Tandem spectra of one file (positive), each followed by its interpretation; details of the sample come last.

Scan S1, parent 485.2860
57.0683/48
57.0715/70
71.0870/84
81.0714/49
83.0871/46
85.1028/60
95.0872/87
98.9859/46
109.1030/47
146.9814/63
155.0100/115 C3H8O5P+
313.2729/1000 C19H37O3+
314.2762/96
ID: A weak lead: LPG 16:0, C22H45O9P, [M+H]+. A better scan would help confirm this. Estimated probability 0.64. Observed at 6.6 min.

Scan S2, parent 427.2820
67.0549/55 C5H7+
69.0705/74 C5H9+
81.0698/72 C6H9+
83.0853/50 C6H11+
85.0646/98 C5H9O+
95.0490/46 C6H7O+
95.0853/77 C7H11+
97.0282/41 C5H5O2+
97.0647/49 C6H9O+
107.0854/74 C8H11+
109.1010/48 C8H13+
113.0594/87 C6H9O2+
121.1010/59
131.0853/109 C10H11+
145.1009/44 C11H13+
161.0957/53 C11H13O+
161.1322/54 C12H17+
167.0787/74
173.0957/124 C12H13O+
214.1069/162
267.1738/1000 C19H23O+
268.1775/132
269.1893/48 C19H25O+
273.1843/60 C18H25O2+
297.2203/58 C21H29O+
351.2311/109 C24H31O2+ (C3H8O2 lost)
391.2610/46 C27H35O2+ (2 H2O lost)
409.2717/312 C27H37O3+ (H2O lost)
410.2729/82
427.2831/868 C27H39O4+ precursor
ID: Ion C27H39O4+, likely [M+H]+ of C27H38O4; structure open. Estimated probability 0.86. Observed at 6.5 min.

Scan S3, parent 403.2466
67.0542/157 C5H7+
81.0697/173 C6H9+
95.0490/471 C6H7O+
95.0853/160 C7H11+
105.0697/152 C8H9+
107.0853/178 C8H11+
109.1010/1000 C8H13+
119.0854/176 C9H11+
123.0438/455 C7H7O2+
125.0595/132 C7H9O2+
133.1010/204 C10H13+
145.1009/234 C11H13+
147.1165/277 C11H15+
155.0700/384 C8H11O3+
157.1008/119 C12H13+
159.1165/104 C12H15+
175.1114/144 C12H15O+
183.1163/96 C14H15+
185.0958/106 C13H13O+
187.1478/268 C14H19+
189.1634/339 C14H21+
201.1635/113 C15H21+
203.1063/171 C13H15O2+
227.1425/109 C16H19O+
235.1322/277 C14H19O3+
237.1268/98
255.1376/138 C17H19O2+
261.1479/133 C16H21O3+
283.2050/115 C20H27O+
287.1633/173 C18H23O3+
293.1895/196 C21H25O+
311.1998/197 C21H27O2+ (C3H8O3 lost)
325.2156/166 C22H29O2+ (C2H6O3 lost)
342.2393/86
343.2255/638 C22H31O3+ (C2H4O2 lost)
344.2601/200
ID: Ion C24H35O5+, likely [M+H]+ of C24H34O5; structure open. Estimated probability 0.80. Observed at 6.5 min.

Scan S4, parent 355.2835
55.0545/143 C4H7+
57.0701/183 C4H9+
67.0542/506 C5H7+
69.0698/323 C5H9+
71.0855/144 C5H11+
79.0541/132 C6H7+
81.0697/1000 C6H9+
83.0854/373 C6H11+
91.0540/109 C7H7+
93.0697/243 C7H9+
95.0854/977 C7H11+
97.0647/101 C6H9O+
97.1010/278 C7H13+
105.0697/91 C8H9+
107.0854/229 C8H11+
109.1010/637 C8H13+
111.1166/104 C8H15+
119.0853/164 C9H11+
121.1009/395
123.1165/394 C9H15+
133.1010/269 C10H13+
135.1165/261 C10H15+
137.1322/192 C10H17+
147.1166/205 C11H15+
149.1322/238 C11H17+
151.1478/128 C11H19+
161.1320/262 C12H17+
163.1478/224 C12H19+
165.1634/125 C12H21+
175.1478/202 C13H19+
189.1635/111 C14H21+
200.1277/101
245.2259/744 C18H29+
246.2294/92
263.2365/739 C18H31O+ (C3H8O3 lost)
337.2728/487 C21H37O3+ (H2O lost)
ID: Ion C21H39O4+, likely [M+H]+ of C21H38O4; structure open. Estimated probability 0.97. Observed at 6.5 min.

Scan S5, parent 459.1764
296.0648/1000 C15H13NaO5+•
297.0692/120
459.1766/172 C26H28NaO6+ precursor
ID: Ion C26H28NaO6+, likely [M+Na]+ of C26H28O6; structure open. Estimated probability 0.86. Observed at 6.4 min.

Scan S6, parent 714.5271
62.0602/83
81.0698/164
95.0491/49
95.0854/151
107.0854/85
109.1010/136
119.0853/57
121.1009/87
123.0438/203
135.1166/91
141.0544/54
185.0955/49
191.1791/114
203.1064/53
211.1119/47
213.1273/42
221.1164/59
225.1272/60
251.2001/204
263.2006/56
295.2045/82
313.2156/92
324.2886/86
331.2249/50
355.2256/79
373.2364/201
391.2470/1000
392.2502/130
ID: By mass alone: 141.0544 C7H9O3+, 135.1166 C10H15+, 123.0438 C7H7O2+, 119.0853 C9H11+, 109.1010 C8H13+, 107.0854 C8H11+, 95.0854 C7H11+, 81.0698 C6H9+, 62.0602 C2H8NO+. Formula candidates: C43H72NO7+ (100% of fragment height); C36H77NO10P+ (100% of fragment height). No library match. Observed at 6.6 min.

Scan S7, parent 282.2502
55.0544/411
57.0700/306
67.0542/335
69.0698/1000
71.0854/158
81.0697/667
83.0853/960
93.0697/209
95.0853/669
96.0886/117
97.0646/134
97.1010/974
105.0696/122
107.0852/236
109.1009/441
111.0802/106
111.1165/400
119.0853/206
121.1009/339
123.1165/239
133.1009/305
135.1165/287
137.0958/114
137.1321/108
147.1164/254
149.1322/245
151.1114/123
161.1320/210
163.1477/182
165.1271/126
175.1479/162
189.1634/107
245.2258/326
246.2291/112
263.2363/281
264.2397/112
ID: Composition C18H33O2+; not identified further. The selected precursor is its M+1 isotope peak. Estimated probability 0.98. Observed at 6.6 min.

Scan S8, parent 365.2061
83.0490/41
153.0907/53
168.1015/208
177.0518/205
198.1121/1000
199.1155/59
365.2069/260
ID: By mass alone: 153.0907 C9H13O2+. Formula candidates: C19H29N2O5+ (79% of fragment height). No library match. Observed at 6.6 min.

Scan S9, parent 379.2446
55.0545/43 C4H7+
62.0602/45
67.0542/106 C5H7+
69.0698/83 C5H9+
81.0697/188 C6H9+
83.0853/54 C6H11+
91.0540/60 C7H7+
93.0697/59 C7H9+
95.0489/36 C6H7O+
95.0853/187 C7H11+
97.1012/36 C7H13+
105.0697/44 C8H9+
107.0854/68 C8H11+
109.1010/142 C8H13+
118.0860/35
119.0852/59 C9H11+
121.1009/74
123.1166/71 C9H15+
132.0806/96
133.1008/57 C10H13+
135.1164/40 C10H15+
145.1009/46 C11H13+
147.1164/54 C11H15+
149.1322/36 C11H17+
159.1164/36 C12H15+
161.1322/39 C12H17+
189.1638/62 C14H21+
226.9503/38
240.9661/162
263.2367/71 C18H31O+
309.0749/55
318.2111/51
319.2226/45 C18H32NaO3+ (C2H4O2 lost)
320.2574/51
323.1505/76
379.2439/1000 C20H36NaO5+ precursor
ID: Ion C20H36NaO5+, likely [M+Na]+ of C20H36O5; structure open. A better scan would help confirm this. Estimated probability 0.90. Observed at 6.4 min.

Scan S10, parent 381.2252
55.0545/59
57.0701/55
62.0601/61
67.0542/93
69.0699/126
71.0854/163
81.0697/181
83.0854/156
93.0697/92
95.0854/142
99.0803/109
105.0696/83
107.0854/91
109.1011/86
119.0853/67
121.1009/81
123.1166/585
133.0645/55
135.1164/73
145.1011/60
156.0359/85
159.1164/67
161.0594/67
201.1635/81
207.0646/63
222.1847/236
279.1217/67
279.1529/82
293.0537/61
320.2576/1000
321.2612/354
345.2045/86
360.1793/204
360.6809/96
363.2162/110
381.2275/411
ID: Ion formula probably C21H33O6+. Observed at 6.5 min.

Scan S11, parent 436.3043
69.0699/198 C5H9+
81.0698/185 C6H9+
83.0854/51 C6H11+
93.0697/66 C7H9+
95.0491/64 C6H7O+
95.0854/196 C7H11+
107.0489/72 C7H7O+
107.0853/114 C8H11+
109.1009/148 C8H13+
119.0854/86 C9H11+
121.1009/145
123.0438/210 C7H7O2+
135.1165/115 C10H15+
141.0545/68 C7H9O3+
147.1166/61 C11H15+
161.1323/64 C12H17+
185.0958/70 C13H13O+
191.1791/126 C14H23+
203.1060/69 C13H15O2+
211.1113/63 C15H15O+
213.1274/55 C15H17O+
221.1164/55 C13H17O3+
225.1267/70 C16H17O+
251.2001/222 C16H27O2+
263.2005/71 C17H27O2+
273.2216/62 C19H29O+
274.2242/133
275.2272/148
295.2048/91
313.2148/89
331.2264/59 C21H31O3+
355.2257/78 C23H31O3+ (C2H11NO2 lost)
373.2362/200 C23H33O4+ (C2H9NO lost)
391.2469/1000 C23H35O5+ (C2H7N lost)
392.2501/156
417.3262/86
ID: Ion C25H42NO5+, likely [M+NH4]+ of C25H38O5; structure open. Estimated probability 0.77. Observed at 6.6 min.

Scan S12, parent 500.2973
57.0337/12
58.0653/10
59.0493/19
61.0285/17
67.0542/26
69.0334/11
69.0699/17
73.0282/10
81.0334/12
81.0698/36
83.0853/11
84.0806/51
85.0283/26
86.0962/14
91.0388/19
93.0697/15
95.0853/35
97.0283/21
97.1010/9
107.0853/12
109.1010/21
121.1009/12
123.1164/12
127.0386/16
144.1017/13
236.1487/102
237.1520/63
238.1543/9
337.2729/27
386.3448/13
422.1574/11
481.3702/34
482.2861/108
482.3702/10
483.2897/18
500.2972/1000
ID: Neutral losses: H2O to 482.2861. By mass alone: 144.1017 C7H14NO2+, 127.0386 C6H7O3+, 123.1164 C9H15+, 109.1010 C8H13+, 107.0853 C8H11+, 97.1010 C7H13+, 97.0283 C5H5O2+, 95.0853 C7H11+, 93.0697 C7H9+, 91.0388 C3H7O3+, 86.0962 C5H12N+, 85.0283 C4H5O2+, 84.0806 C5H10N+, 83.0853 C6H11+, 81.0698 C6H9+, 81.0334 C5H5O+, 73.0282 C3H5O2+, 69.0699 C5H9+, 69.0334 C4H5O+, 67.0542 C5H7+, 61.0285 C2H5O2+, 59.0493 C3H7O+, 58.0653 C3H8N+, 57.0337 C3H5O+. Formula: undetermined. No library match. Observed at 6.6 min.

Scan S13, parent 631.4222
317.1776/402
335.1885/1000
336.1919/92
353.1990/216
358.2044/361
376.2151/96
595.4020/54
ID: Formula candidates: C36H60N2O5P+ (97% of fragment height). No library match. Observed at 6.5 min.

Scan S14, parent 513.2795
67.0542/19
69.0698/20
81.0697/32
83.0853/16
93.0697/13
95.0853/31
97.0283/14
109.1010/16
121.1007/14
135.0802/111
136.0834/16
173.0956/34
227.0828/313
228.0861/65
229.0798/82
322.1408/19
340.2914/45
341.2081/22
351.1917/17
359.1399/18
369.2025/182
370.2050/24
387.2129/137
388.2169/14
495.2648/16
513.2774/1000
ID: By mass alone: 135.0802 C9H11O+, 95.0853 C7H11+, 81.0697 C6H9+, 69.0698 C5H9+, 67.0542 C5H7+. Formula: undetermined. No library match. Observed at 6.6 min.

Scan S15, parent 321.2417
62.0601/265
67.0542/29 C5H7+
69.0698/39 C5H9+
71.0854/27 C5H11+
81.0697/59 C6H9+
83.0854/21 C6H11+
93.0697/41 C7H9+
95.0853/68 C7H11+
99.0802/23 C6H11O+
107.0853/35 C8H11+
109.0646/25 C7H9O+
109.1010/39 C8H13+
119.0853/28 C9H11+
121.1010/54
123.0802/156 C8H11O+
133.1009/21 C10H13+
135.1165/22 C10H15+
137.0958/20 C9H13O+
139.1113/19 C9H15O+
145.1008/23 C11H13+
149.1322/19 C11H17+
163.1113/21 C11H15O+
179.1427/450 C12H19O+
180.1461/30
231.0647/24
243.2101/21 C18H27+ (C2H6O3 lost)
261.2207/34 C18H29O+ (C2H4O2 lost)
265.1793/170 C16H25O3+ (C4H8 lost)
303.2310/51 C20H31O2+ (H2O lost)
321.2414/1000 C20H33O3+ precursor
ID: A weak lead: FA 20:4;O, C20H32O3, [M+H]+. Estimated probability 0.52. Observed at 6.6 min.

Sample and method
Sample origin: Alternaria
Acquired on: Q Exactive
Time: 3 weeks
Method: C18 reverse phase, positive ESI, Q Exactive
Extract: ethyl acetate
Material: fungal culture extract
Data set: Chemical and Genetic Fungal Diversity
